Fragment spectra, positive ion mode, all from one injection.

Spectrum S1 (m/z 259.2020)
101.0582   11
119.9521   7
132.0990   12
141.0904   8 C8H13O2+
146.0427   8
156.1396   100 C9H18NO+
157.1407   15
171.1095   8
191.1463   6
199.1250   8
216.9639   9
217.0131   8
221.0768   11
222.0620   9
231.0661   14
241.1622   13
243.1620   6
259.2030   82 precursor
Result: Likely formula C13H26N2O3 ([M+H]+, ion C13H27N2O3+). This scan alone may not settle the call. Confidence 0.75. RT = 131 s

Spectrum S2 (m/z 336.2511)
83.0207   1
91.0554   1 C7H7+
97.0668   1
105.0719   1
107.0854   1 C8H11+
121.0428   1
136.1184   1
151.1164   1
153.0888   1
155.1482   1
165.1297   1
166.0897   1
166.1330   1
171.1014   1 C9H15O3+
193.1207   1
194.1333   1
203.0437   1
217.1466   1
247.1683   1 C16H23O2+
263.1961   1
273.1970   1
291.1943   5 C18H27O3+
292.1980   1
292.3028   1
294.2090   6 C17H28NO3+
295.2075   2
319.1978   1
319.2779   1
334.2350   1
336.2517   100 precursor
Result: Tentative composition C20H34NO3+. This scan alone may not settle the call. Confidence 0.73. RT = 421 s

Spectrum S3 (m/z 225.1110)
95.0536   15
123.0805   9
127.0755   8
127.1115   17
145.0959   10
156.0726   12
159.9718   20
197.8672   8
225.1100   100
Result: Tentative composition C10H18NaO4+. This scan alone may not settle the call. RT = 211 s

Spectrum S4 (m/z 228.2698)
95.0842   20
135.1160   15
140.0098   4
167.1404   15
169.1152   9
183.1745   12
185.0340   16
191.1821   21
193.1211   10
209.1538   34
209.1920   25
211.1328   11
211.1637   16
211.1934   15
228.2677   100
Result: Tentative composition C15H34N+. This scan alone may not settle the call. Some main peaks are unassigned, so the spectrum may be mixed. RT = 316 s

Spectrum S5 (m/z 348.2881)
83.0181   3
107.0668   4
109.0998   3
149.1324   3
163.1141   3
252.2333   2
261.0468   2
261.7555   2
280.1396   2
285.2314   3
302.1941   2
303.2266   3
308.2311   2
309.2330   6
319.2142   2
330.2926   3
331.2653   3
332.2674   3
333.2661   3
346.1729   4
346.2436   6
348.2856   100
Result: Tentative composition C20H39NNaO2+. This ion alone may not settle the call. RT = 421 s

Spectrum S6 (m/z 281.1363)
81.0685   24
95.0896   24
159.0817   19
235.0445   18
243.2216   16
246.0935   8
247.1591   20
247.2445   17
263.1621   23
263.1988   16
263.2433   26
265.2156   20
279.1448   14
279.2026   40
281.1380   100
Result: Tentative composition C15H21O5+. The call may need more than this one scan. RT = 264 s

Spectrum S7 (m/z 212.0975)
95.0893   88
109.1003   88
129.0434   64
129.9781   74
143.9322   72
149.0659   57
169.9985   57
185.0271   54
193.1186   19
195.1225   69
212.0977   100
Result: Tentative composition C9H16NaO4+. The selected precursor is its M+1 isotope peak. RT = 188 s

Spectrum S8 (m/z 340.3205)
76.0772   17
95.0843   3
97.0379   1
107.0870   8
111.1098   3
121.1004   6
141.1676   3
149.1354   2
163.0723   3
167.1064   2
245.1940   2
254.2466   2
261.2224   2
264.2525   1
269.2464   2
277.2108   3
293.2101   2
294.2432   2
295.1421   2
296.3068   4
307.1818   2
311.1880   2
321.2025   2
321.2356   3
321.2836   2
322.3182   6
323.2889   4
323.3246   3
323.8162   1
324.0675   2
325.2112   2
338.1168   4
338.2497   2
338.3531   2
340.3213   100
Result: Ion formula C21H42NO2+; adduct and structure open. RT = 429 s

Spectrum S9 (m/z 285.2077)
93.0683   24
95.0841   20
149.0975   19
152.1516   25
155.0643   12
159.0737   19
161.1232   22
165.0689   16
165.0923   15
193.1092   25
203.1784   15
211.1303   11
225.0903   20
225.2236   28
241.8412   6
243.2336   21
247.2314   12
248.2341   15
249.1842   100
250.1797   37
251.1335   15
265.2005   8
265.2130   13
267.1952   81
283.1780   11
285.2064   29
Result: Tentative composition C16H29O4+. This scan alone may not settle the call. RT = 333 s

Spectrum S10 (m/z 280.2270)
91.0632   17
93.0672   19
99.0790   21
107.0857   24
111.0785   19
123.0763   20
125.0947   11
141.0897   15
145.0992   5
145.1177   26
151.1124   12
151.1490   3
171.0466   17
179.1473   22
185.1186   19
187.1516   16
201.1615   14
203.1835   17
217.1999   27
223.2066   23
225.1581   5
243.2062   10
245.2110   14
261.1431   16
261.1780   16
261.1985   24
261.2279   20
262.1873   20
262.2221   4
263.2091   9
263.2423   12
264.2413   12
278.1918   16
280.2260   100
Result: Tentative composition C17H30NO2+. Some main peaks are unassigned, so the spectrum may be mixed. RT = 334 s

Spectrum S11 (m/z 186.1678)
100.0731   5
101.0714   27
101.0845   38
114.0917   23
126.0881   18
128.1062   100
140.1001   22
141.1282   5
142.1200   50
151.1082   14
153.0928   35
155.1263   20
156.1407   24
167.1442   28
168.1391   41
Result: Precursor loses CH5N to 155.1263. No formula scored well. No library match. RT = 315 s

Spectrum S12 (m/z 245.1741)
163.1470   32 C12H19+
173.1309   12
191.0994   8
245.1746   100 precursor
Result: [M+H]+ of C13H24O4; a weak lead is Brassylic acid, O=C(O)CCCCCCCCCCCC(=O)O or something close to it. Confidence 0.53. RT = 276 s.
Ranked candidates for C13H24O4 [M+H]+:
- Brassylic acid, O=C(O)CCCCCCCCCCCC(=O)O: 48%
- other: 52%

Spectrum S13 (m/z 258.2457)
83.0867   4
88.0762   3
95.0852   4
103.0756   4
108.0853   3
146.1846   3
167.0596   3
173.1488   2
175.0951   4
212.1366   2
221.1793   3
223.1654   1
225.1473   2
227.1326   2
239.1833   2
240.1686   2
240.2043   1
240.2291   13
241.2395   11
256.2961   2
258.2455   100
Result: Small ions: 83.0867 C6H11+. No formula scored well. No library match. RT = 331 s

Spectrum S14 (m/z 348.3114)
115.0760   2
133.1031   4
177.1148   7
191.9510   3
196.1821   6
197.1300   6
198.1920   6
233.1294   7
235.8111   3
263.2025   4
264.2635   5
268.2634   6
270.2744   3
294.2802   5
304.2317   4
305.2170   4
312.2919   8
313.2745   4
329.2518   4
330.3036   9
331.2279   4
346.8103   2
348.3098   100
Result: Tentative composition C19H42NO4+. This ion alone may not settle the call. RT = 316 s

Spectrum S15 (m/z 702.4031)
89.0611   37 C4H9O2+
95.0886   13
118.0867   15 C5H12NO2+
125.0967   20 C8H13O+
133.0883   50
161.1392   18
175.0944   12
177.1102   51
189.0389   17
221.1410   21
227.1973   78
241.1496   13
248.2015   15 C16H26NO+
253.1615   14
264.2013   17 C13H30NO2S+
273.1760   20
275.1569   23
293.2178   20
296.0437   14
303.1517   13
307.1932   14
317.2088   14
333.2129   15
335.1323   19
361.2346   15
362.2354   15
367.2278   17
391.2336   15 C17H36NaO8+
413.1960   17
509.3577   14
605.4175   100
606.4207   54 C29H61NNaO10+
607.4330   14
608.4252   15
670.4062   13
699.4064   19
Result: Tentative composition C30H65NNaO13S+. This ion alone may not settle the call. Confidence 0.59. RT = 376 s

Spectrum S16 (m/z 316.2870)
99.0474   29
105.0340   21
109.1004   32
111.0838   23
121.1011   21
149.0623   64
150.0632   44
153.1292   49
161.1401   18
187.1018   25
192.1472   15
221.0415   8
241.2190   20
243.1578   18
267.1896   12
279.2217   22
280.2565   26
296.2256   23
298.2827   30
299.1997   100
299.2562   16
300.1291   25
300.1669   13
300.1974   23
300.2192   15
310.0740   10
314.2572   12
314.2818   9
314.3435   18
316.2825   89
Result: No formula scored well. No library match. RT = 304 s

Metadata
Species: Homo sapiens
MS platform: maXis
Preparation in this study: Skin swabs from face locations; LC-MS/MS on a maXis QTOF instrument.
Sample metadata: material: facial skin swab; time: day 14, 24 hours after use; treatment: Colgate facial cleanser
Title: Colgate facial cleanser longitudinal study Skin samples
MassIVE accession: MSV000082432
